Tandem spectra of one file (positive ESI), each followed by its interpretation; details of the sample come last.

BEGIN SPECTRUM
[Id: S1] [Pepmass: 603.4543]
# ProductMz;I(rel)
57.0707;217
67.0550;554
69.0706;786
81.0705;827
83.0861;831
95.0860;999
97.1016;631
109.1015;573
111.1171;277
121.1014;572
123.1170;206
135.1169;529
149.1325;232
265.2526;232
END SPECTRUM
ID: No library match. No formula scored well. Small ions: 111.1171 C8H15+, 109.1015 C8H13+, 97.1016 C7H13+, 95.0860 C7H11+, 83.0861 C6H11+, 81.0705 C6H9+, 69.0706 C5H9+, 67.0550 C5H7+, 57.0707 C4H9+. The spectrum may be mixed. RT = 20.4 min Collision energy 27.5.

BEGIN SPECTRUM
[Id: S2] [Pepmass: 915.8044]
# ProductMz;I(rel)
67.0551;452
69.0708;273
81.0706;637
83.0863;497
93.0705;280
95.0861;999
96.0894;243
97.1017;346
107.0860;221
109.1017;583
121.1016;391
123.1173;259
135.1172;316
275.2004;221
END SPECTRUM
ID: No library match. No formula scored well. Small ions: 109.1017 C8H13+, 107.0860 C8H11+, 97.1017 C7H13+, 95.0861 C7H11+, 93.0705 C7H9+, 83.0863 C6H11+, 81.0706 C6H9+, 69.0708 C5H9+, 67.0551 C5H7+. RT = 20.4 min Collision energy 27.5.

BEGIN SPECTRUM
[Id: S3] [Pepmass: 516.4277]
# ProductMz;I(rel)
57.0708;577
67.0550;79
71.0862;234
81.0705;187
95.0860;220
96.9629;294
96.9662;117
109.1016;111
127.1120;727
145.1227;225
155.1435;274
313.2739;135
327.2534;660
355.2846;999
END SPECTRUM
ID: Ion formula C29H58NO6+; adduct and structure open. Likely class: Glycerolipids. Estimated probability 1.00. RT = 20.4 min Collision energy 27.5.
Assigned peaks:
155.1435: C10H19O+
145.1227: C8H17O2+
127.1120: C8H15O+
109.1016: C8H13+
95.0860: C7H11+
81.0705: C6H9+
71.0862: C5H11+
67.0550: C5H7+
57.0708: C4H9+

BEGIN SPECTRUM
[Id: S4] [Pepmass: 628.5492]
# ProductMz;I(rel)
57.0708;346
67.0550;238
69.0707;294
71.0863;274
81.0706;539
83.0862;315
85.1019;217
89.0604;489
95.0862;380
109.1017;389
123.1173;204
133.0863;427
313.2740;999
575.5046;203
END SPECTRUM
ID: Ion formula C37H74NO6+; adduct and structure open. Likely class: Glycerolipids. Estimated probability 0.95. RT = 20.4 min Collision energy 27.5.
Assigned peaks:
575.5046: C37H67O4+ loss of 2 H2O + NH3
109.1017: C8H13+
95.0862: C7H11+
85.1019: C6H13+
83.0862: C6H11+
81.0706: C6H9+
71.0863: C5H11+
69.0707: C5H9+
67.0550: C5H7+
57.0708: C4H9+

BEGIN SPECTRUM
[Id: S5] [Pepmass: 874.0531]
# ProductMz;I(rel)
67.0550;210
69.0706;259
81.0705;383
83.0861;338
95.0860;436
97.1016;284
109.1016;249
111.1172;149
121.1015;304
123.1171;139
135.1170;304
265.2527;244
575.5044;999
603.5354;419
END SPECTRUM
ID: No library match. No formula scored well. Small ions: 111.1172 C8H15+, 109.1016 C8H13+, 97.1016 C7H13+, 95.0860 C7H11+, 83.0861 C6H11+, 81.0705 C6H9+, 69.0706 C5H9+, 67.0550 C5H7+. The spectrum may be mixed. RT = 20.4 min Collision energy 27.5.

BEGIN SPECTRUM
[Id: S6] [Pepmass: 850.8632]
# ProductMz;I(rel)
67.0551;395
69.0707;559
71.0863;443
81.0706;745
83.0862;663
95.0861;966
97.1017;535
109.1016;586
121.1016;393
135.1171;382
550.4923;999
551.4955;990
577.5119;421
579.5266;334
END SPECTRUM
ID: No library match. No formula scored well. Small ions: 109.1016 C8H13+, 97.1017 C7H13+, 95.0861 C7H11+, 83.0862 C6H11+, 81.0706 C6H9+, 71.0863 C5H11+, 69.0707 C5H9+, 67.0551 C5H7+. The spectrum may be mixed. RT = 20.4 min Collision energy 27.5.

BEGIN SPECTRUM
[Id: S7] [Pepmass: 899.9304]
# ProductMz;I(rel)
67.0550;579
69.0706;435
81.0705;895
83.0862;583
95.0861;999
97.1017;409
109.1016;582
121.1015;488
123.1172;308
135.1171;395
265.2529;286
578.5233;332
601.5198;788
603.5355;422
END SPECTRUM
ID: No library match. No formula scored well. Small ions: 109.1016 C8H13+, 97.1017 C7H13+, 95.0861 C7H11+, 83.0862 C6H11+, 81.0705 C6H9+, 69.0706 C5H9+, 67.0550 C5H7+. The spectrum may be mixed. RT = 20.4 min Collision energy 27.5.

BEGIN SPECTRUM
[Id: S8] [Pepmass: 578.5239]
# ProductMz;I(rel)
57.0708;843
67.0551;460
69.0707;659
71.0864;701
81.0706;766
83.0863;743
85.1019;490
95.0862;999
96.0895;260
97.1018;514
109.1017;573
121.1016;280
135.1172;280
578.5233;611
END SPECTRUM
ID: Ion formula probably C37H69O4+. RT = 20.5 min Collision energy 27.5.

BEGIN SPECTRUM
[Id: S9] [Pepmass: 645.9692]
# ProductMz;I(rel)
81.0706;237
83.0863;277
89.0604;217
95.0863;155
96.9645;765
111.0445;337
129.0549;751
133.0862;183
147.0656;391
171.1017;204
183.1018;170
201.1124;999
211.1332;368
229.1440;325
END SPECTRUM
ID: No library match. No formula scored well. Small ions: 133.0862 C6H13O3+, 129.0549 C6H9O3+, 111.0445 C6H7O2+, 95.0863 C7H11+, 89.0604 C4H9O2+, 83.0863 C6H11+, 81.0706 C6H9+. Often a marker: 133.0862 (polyethylene glycol unit), 89.0604 (polyethylene glycol unit); isomers are possible. RT = 20.5 min Collision energy 27.5.

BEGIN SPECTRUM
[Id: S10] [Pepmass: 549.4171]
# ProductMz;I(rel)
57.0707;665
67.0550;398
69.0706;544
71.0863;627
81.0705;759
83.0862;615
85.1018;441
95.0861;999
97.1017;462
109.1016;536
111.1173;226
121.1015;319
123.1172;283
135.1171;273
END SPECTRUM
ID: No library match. No formula scored well. Small ions: 111.1173 C8H15+, 109.1016 C8H13+, 97.1017 C7H13+, 95.0861 C7H11+, 85.1018 C6H13+, 83.0862 C6H11+, 81.0705 C6H9+, 71.0863 C5H11+, 69.0706 C5H9+, 67.0550 C5H7+. The spectrum may be mixed. RT = 20.5 min Collision energy 27.5.

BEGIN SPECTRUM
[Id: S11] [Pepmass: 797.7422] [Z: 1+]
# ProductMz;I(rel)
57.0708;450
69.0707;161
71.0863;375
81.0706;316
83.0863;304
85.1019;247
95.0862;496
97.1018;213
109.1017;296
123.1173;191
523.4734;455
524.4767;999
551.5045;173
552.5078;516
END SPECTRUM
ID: Ion formula C49H98NO6+; adduct and structure open. Likely class: Glycerolipids. What was isolated is the M+1 isotope of that ion. Estimated probability 0.97. RT = 20.5 min Collision energy 27.5.

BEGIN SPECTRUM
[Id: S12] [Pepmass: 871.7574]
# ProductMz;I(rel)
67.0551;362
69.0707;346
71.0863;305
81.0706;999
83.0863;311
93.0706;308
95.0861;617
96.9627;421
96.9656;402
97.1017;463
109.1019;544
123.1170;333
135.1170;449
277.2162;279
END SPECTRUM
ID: Ion formula probably C55H100NO6+. RT = 20.5 min Collision energy 27.5.

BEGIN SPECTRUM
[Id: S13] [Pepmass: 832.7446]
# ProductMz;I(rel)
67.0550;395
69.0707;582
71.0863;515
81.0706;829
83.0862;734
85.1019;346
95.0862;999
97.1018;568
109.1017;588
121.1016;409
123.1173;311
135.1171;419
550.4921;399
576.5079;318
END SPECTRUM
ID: Ion formula probably C53H99O6+. RT = 20.5 min Collision energy 27.5.

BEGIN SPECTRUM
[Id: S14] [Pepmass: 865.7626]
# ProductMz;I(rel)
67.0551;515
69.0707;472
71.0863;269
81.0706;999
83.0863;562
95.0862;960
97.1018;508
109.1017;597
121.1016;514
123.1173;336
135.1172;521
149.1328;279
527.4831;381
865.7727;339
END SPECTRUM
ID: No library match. No formula scored well. Small ions: 109.1017 C8H13+, 97.1018 C7H13+, 95.0862 C7H11+, 83.0863 C6H11+, 81.0706 C6H9+, 71.0863 C5H11+, 69.0707 C5H9+, 67.0551 C5H7+. RT = 20.5 min Collision energy 27.5.

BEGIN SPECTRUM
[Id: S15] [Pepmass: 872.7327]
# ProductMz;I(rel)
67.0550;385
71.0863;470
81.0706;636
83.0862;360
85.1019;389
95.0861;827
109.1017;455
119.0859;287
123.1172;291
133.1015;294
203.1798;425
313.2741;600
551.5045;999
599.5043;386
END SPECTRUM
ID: Ion formula probably C52H99NNaO7+. This ion alone may not settle the call. Estimated probability 0.52. The spectrum may be mixed. RT = 20.5 min Collision energy 27.5.
Assigned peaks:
599.5043: C37H68NaO4+
313.2741: C19H37O3+
203.1798: C15H23+
133.1015: C10H13+
119.0859: C9H11+
109.1017: C8H13+
95.0861: C7H11+
85.1019: C6H13+
83.0862: C6H11+
81.0706: C6H9+
71.0863: C5H11+
67.0550: C5H7+

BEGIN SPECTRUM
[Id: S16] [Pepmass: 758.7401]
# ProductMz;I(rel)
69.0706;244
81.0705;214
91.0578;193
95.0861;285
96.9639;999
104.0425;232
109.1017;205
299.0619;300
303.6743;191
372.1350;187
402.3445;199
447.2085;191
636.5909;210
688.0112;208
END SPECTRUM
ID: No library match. No formula scored well. Small ions: 109.1017 C8H13+, 95.0861 C7H11+, 81.0705 C6H9+, 69.0706 C5H9+. RT = 20.5 min Collision energy 27.5.

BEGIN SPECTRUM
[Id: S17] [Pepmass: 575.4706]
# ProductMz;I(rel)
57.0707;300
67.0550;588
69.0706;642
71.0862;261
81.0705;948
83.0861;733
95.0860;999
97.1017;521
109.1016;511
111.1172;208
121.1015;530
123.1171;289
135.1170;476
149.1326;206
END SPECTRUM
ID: Ion formula probably C36H63O5+. The spectrum may be mixed. RT = 20.6 min Collision energy 27.5.
Assigned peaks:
111.1172: C8H15+
109.1016: C8H13+
97.1017: C7H13+
95.0860: C7H11+
83.0861: C6H11+
81.0705: C6H9+
71.0862: C5H11+
69.0706: C5H9+
67.0550: C5H7+
57.0707: C4H9+

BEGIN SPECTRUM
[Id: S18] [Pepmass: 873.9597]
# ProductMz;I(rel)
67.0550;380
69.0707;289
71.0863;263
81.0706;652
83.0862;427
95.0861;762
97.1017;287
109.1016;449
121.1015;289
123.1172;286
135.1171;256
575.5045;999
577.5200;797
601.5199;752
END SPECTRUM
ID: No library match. No formula scored well. Small ions: 109.1016 C8H13+, 97.1017 C7H13+, 95.0861 C7H11+, 83.0862 C6H11+, 81.0706 C6H9+, 71.0863 C5H11+, 69.0707 C5H9+, 67.0550 C5H7+. The spectrum may be mixed. RT = 20.6 min Collision energy 27.5.

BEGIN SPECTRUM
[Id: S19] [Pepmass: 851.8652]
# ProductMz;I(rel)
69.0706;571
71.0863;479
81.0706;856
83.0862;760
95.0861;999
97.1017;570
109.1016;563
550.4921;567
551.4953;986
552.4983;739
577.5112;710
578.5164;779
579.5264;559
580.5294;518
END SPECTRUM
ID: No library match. No formula scored well. Small ions: 109.1016 C8H13+, 97.1017 C7H13+, 95.0861 C7H11+, 83.0862 C6H11+, 81.0706 C6H9+, 71.0863 C5H11+, 69.0706 C5H9+. The spectrum may be mixed. RT = 20.6 min Collision energy 27.5.

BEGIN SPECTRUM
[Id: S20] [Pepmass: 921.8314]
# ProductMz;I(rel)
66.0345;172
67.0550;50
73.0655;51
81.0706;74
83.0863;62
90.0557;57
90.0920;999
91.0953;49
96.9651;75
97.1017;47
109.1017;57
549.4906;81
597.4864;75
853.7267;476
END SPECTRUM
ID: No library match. No formula scored well. Small ions: 109.1017 C8H13+, 90.0920 C4H12NO+, 90.0557 C3H8NO2+, 83.0863 C6H11+, 81.0706 C6H9+, 73.0655 C4H9O+, 67.0550 C5H7+, 66.0345 C4H4N+. RT = 20.6 min Collision energy 27.5.

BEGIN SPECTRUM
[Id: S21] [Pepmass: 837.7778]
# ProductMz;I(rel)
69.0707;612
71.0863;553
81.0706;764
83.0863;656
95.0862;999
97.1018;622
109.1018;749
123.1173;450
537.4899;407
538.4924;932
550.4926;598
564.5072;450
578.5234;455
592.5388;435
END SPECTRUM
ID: Ion formula probably C52H102NO6+. RT = 20.6 min Collision energy 27.5.

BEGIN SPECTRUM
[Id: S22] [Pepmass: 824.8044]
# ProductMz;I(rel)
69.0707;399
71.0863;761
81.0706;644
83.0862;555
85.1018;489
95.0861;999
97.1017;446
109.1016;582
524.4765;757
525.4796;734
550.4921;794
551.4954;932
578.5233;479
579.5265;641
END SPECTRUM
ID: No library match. No formula scored well. Small ions: 109.1016 C8H13+, 97.1017 C7H13+, 95.0861 C7H11+, 85.1018 C6H13+, 83.0862 C6H11+, 81.0706 C6H9+, 71.0863 C5H11+, 69.0707 C5H9+. The spectrum may be mixed. RT = 20.6 min Collision energy 27.5.

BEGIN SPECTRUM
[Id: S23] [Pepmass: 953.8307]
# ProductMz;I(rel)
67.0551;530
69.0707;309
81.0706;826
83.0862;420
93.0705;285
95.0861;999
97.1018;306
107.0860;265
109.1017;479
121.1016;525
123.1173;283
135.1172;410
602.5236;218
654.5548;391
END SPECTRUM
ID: Ion formula probably C60H109N2O6+. This ion alone may not settle the call. Estimated probability 0.87. RT = 20.6 min Collision energy 27.5.
Assigned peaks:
109.1017: C8H13+
107.0860: C8H11+
97.1018: C7H13+
95.0861: C7H11+
93.0705: C7H9+
83.0862: C6H11+
81.0706: C6H9+
69.0707: C5H9+
67.0551: C5H7+

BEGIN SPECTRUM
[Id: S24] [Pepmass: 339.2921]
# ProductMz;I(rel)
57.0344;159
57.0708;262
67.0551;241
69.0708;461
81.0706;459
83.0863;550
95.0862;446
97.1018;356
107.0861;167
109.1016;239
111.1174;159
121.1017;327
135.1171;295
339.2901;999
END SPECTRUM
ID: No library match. No formula scored well. Small ions: 111.1174 C8H15+, 109.1016 C8H13+, 107.0861 C8H11+, 97.1018 C7H13+, 95.0862 C7H11+, 83.0863 C6H11+, 81.0706 C6H9+, 69.0708 C5H9+, 67.0551 C5H7+. RT = 20.6 min Collision energy 27.5.

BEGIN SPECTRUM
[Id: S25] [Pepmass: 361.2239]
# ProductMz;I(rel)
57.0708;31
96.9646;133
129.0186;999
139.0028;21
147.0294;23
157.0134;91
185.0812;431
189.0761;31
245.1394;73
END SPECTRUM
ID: [M+H]+ of C18H32O7, probably Tributyl citrate, CCCCOC(=O)CC(O)(CC(=O)OCCCC)C(=O)OCCCC. Likely class: Carboxylic acids and derivatives. Estimated probability 0.83. RT = 20.7 min Collision energy 27.5.
Ranked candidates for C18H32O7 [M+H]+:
Tributyl citrate, CCCCOC(=O)CC(O)(CC(=O)OCCCC)C(=O)OCCCC: 0.83
tris(2-methylpropyl) 2-hydroxypropane-1,2,3-tricarboxylate, CC(C)COC(=O)CC(O)(CC(=O)OCC(C)C)C(=O)OCC(C)C: 0.05
not listed: 0.12
Assigned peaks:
245.1394: C12H21O5+ loss of C6H12O2
185.0812: C9H13O4+ loss of C9H20O3
157.0134: C6H5O5+
129.0186: C5H5O4+

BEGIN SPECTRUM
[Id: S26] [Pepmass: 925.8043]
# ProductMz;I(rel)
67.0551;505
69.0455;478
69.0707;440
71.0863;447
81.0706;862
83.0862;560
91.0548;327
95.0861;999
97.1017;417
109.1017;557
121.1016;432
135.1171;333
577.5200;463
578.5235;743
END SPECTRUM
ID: Ion formula probably C59H106NO6+. RT = 20.7 min Collision energy 27.5.

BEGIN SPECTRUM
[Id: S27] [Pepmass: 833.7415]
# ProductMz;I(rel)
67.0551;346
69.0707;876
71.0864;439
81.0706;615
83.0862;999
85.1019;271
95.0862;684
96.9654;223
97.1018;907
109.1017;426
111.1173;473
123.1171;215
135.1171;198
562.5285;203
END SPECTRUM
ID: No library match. No formula scored well. Small ions: 111.1173 C8H15+, 109.1017 C8H13+, 97.1018 C7H13+, 95.0862 C7H11+, 85.1019 C6H13+, 83.0862 C6H11+, 81.0706 C6H9+, 71.0864 C5H11+, 69.0707 C5H9+, 67.0551 C5H7+. RT = 20.7 min Collision energy 27.5.

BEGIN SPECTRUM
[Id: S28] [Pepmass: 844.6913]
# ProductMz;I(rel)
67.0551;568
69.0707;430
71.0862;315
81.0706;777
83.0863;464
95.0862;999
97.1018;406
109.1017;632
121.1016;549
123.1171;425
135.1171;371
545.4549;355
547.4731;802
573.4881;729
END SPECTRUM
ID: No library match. No formula scored well. Small ions: 109.1017 C8H13+, 97.1018 C7H13+, 95.0862 C7H11+, 83.0863 C6H11+, 81.0706 C6H9+, 71.0862 C5H11+, 69.0707 C5H9+, 67.0551 C5H7+. RT = 20.8 min Collision energy 27.5.

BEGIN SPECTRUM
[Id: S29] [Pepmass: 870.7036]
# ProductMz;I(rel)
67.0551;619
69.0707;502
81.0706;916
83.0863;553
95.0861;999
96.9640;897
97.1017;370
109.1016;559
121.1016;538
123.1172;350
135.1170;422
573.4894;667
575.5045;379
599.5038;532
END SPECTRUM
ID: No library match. No formula scored well. Small ions: 109.1016 C8H13+, 97.1017 C7H13+, 95.0861 C7H11+, 83.0863 C6H11+, 81.0706 C6H9+, 69.0707 C5H9+, 67.0551 C5H7+. RT = 20.8 min Collision energy 27.5.

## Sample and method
Sample origin: Homo sapiens
Acquired on: Thermo Q Exactive Orbitrap
Clinical group: healthy
Material: adipose tissue
Extract: hexane phase (neutral lipids)
Sample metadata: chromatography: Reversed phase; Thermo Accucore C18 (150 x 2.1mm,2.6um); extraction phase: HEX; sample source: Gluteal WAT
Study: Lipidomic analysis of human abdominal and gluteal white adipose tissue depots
